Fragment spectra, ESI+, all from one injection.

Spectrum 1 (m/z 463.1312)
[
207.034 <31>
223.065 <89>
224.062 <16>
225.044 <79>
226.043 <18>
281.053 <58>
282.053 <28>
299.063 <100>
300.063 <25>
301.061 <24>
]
No confident formula. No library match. Retention time: 7.7 min.

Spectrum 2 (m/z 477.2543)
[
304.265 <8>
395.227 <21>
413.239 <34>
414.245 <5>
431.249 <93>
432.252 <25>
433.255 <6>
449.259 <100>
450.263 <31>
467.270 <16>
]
Mass differences fit CO to 449.259, CH2O2 to 431.249, CH2O2 + H2O to 413.239. No confident formula. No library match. Retention time: 5.9 min.

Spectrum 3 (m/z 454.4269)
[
138.128 <65> "C9H16N+"
166.123 <94> "C10H16NO+"
167.126 <11>
184.135 <50> "C10H18NO2+"
185.139 <10>
268.302 <20> "C18H38N+"
270.317 <100> "C18H40N+"
271.320 <24>
408.422 <32> "C27H54NO+ (loss of CH2O2)"
436.417 <30> "C28H54NO2+ (loss of H2O)"
]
[M+H]+ of C28H55NO3; a weak lead is 10-(octadecylamino)-10-oxodecanoic acid, CCCCCCCCCCCCCCCCCCNC(=O)CCCCCCCCC(=O)O or something close to it. Likely class: Fatty Acyls. Retention time: 9.2 min.
Chance of each structure for C28H55NO3 [M+H]+: 10-(octadecylamino)-10-oxodecanoic acid, CCCCCCCCCCCCCCCCCCNC(=O)CCCCCCCCC(=O)O 69% | something else 31%

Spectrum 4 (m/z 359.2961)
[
95.085 <74> "C7H11+"
107.085 <73>
109.102 <60> "C8H13+"
121.101 <61> "C9H13+"
133.101 <31> "C10H13+"
135.117 <95> "C10H15+"
149.134 <100> "C11H17+"
161.133 <32> "C12H17+"
163.149 <32> "C12H19+"
359.293 <38> "C24H39O2+ precursor"
]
Tentatively Lithocholic acid, CC(CCC(=O)O)C1CCC2C3CCC4CC(O)CCC4(C)C3CCC12C (C24H40O3, [M+H-H2O]+). Likely class: Steroids and steroid derivatives. Retention time: 6.9 min.
Chance of each structure for C24H40O3 [M+H-H2O]+: Lithocholic acid, CC(CCC(=O)O)C1CCC2C3CCC4CC(O)CCC4(C)C3CCC12C 60% | CC(CCC(=O)O)C1CCC2C3CCC4CCCC(O)C4(C)C3CCC12C 4% | 7alpha-Hydroxy-5beta-cholan-24-oic Acid, CC(CCC(=O)O)C1CCC2C3C(O)CC4CCCCC4(C)C3CCC12C 3% | something else 33%

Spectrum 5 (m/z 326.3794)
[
184.209 <4> "C12H26N+"
186.223 <24> "C12H28N+"
326.379 <100> "C22H48N+ precursor"
]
[M]+ of C22H48N; a weak lead is Didecyl-dimethylammonium, CCCCCCCCCC[N+](C)(C)CCCCCCCCCC or something close to it. This scan alone may not settle the call. Retention time: 7.3 min.
Chance of each structure for C22H48N [M]+: Didecyl-dimethylammonium, CCCCCCCCCC[N+](C)(C)CCCCCCCCCC 63% | something else 37%

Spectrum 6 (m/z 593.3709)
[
215.145 <16> "C15H19O+"
227.146 <12>
241.159 <13> "C17H21O+"
269.192 <21> "C19H25O+"
363.307 <15> "C27H39+"
381.318 <100> "C27H41O+"
382.320 <28>
399.327 <89> "C27H43O2+"
400.332 <24>
417.339 <25> "C27H45O3+"
]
C33H53O9+; most likely C33H52O9 as [M+H]+. No structure assigned. Retention time: 5.9 min.

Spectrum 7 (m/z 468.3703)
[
133.102 <6> "C10H13+"
145.102 <6> "C11H13+"
159.118 <7> "C12H15+"
213.166 <11> "C16H21+"
227.183 <6>
303.234 <7>
379.301 <8> "C27H39O+ (loss of H11NO4)"
397.310 <100> "C27H41O2+ (loss of H9NO3)"
398.316 <33>
415.324 <9> "C27H43O3+ (loss of 2 H2O + NH3)"
]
Likely trihydroxycholestanoic acid, CC(CCCC(C)C1CCC2C3C(O)CC4CC(O)CCC4(C)C3CC(O)C12C)C(=O)O (C27H46O5, [M+NH4]+). Retention time: 6.1 min.
Chance of each structure for C27H46O5 [M+NH4]+: trihydroxycholestanoic acid, CC(CCCC(C)C1CCC2C3C(O)CC4CC(O)CCC4(C)C3CC(O)C12C)C(=O)O 75% | CC(CCCC(C)C1CC(O)C2C3C(O)CC4CC(O)CCC4(C)C3CCC12C)C(=O)O 3% | something else 22%

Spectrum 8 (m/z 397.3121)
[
107.087 <18> "C8H11+"
133.101 <26> "C10H13+"
145.101 <30> "C11H13+"
147.118 <23> "C11H15+"
159.119 <37> "C12H15+"
161.133 <22> "C12H17+"
213.166 <29> "C16H21+"
227.180 <20> "C17H23+"
255.212 <30> "C19H27+"
397.313 <100> "C27H41O2+ precursor"
]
C27H41O2+; most likely C27H44O4 as [M+H-2H2O]+. No structure assigned. Likely class: Steroids and steroid derivatives. Retention time: 6.1 min.

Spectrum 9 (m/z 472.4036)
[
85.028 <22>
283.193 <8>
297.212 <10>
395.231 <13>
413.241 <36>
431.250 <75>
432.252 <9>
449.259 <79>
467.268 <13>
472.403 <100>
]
Tentative composition C27H54NO5+. This scan alone may not settle the call. Much of the strong signal is not assigned to this ion. Retention time: 5.9 min.

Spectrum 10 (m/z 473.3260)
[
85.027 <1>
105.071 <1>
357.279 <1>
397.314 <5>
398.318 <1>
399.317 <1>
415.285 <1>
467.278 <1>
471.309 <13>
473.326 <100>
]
Tentative composition C27H46NaO5+. This scan alone may not settle the call. Retention time: 6.1 min.

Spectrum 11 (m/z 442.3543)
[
85.028 <28> "C4H5O2+"
95.085 <13>
121.101 <12> "C9H13+"
135.115 <12>
161.134 <13> "C12H17+"
189.165 <37> "C14H21+"
191.180 <38> "C14H23+"
203.180 <100> "C15H23+"
204.184 <23>
442.351 <33> "C25H48NO5+ precursor"
]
Tentative composition C25H48NO5+. Retention time: 6.2 min.

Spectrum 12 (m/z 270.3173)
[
156.175 <4> "C10H22N+"
158.192 <32> "C10H24N+"
159.190 <4>
171.115 <1>
212.134 <1>
270.318 <100> "C18H40N+ precursor"
]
Likely Dimethyldioctylammonium, CCCCCCCC[N+](C)(C)CCCCCCCC (C18H40N, [M]+). Likely class: Organonitrogen compounds. Retention time: 6.1 min.
Chance of each structure for C18H40N [M]+: Dimethyldioctylammonium, CCCCCCCC[N+](C)(C)CCCCCCCC 83% | something else 17%

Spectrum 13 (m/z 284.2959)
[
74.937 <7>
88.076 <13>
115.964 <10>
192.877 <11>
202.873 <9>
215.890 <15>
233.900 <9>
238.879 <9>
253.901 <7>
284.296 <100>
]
C18H38NO+; most likely C18H37NO as [M+H]+. No structure assigned. Retention time: 8.5 min.

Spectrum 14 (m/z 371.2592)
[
135.118 <34> "C10H15+"
149.133 <17> "C11H17+"
161.097 <31> "C11H13O+"
175.113 <37> "C12H15O+"
175.149 <21> "C13H19+"
177.129 <18> "C12H17O+"
217.160 <19> "C15H21O+"
235.171 <89> "C15H23O2+"
353.249 <27> "C24H33O2+ (loss of H2O)"
371.259 <100> "C24H35O3+ precursor"
]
Likely 3-oxochola-4,6-dien-24-oate, CC(CCC(=O)O)C1CCC2C3C=CC4=CC(=O)CCC4(C)C3CCC12C (C24H34O3, [M+H]+). Retention time: 6.4 min.
Chance of each structure for C24H34O3 [M+H]+: 3-oxochola-4,6-dien-24-oate, CC(CCC(=O)O)C1CCC2C3C=CC4=CC(=O)CCC4(C)C3CCC12C 84% | C=CCC1CC2=CC(=O)CCC2(C)C2CCC3(C)C(CC(=O)O)CCC3C12 3% | something else 13%

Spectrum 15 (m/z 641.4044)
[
185.043 <10> "C6H10NaO5+"
479.357 <4>
621.978 <2>
641.403 <100> "C36H58NaO8+ precursor"
]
Tentative composition C36H58NaO8+. Retention time: 6.3 min.
Chance of each structure for C36H58O8 [M+Na]+: CC1(C)CCC2(C(=O)OC3OC(CO)C(O)C(O)C3O)CCC3(C)C(=CCC4C5(C)CCC(O)C(C)(C)C5CCC43C)C2C1 30% | Clavaric acid, CC(CCC(O)C(C)(C)O)C1CCC2(C)C3=C(CCC12C)C1(C)CC(OC(=O)CC(C)(O)CC(=O)O)C(=O)C(C)(C)C1CC3 11% | CC1CCC2(C(=O)OC3OC(CO)C(O)C(O)C3O)CCC3(C)C(=CCC4C5(C)CCCC(C)(C)C5CCC43C)C2C1(C)O 7% | something else 52%

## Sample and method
Sample origin: Acinonyx jubatus
Mass spectrometer: maXis
Study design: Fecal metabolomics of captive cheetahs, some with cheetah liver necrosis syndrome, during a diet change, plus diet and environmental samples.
Material: feces
Treatment: Special Beef diet
Health: healthy
Study: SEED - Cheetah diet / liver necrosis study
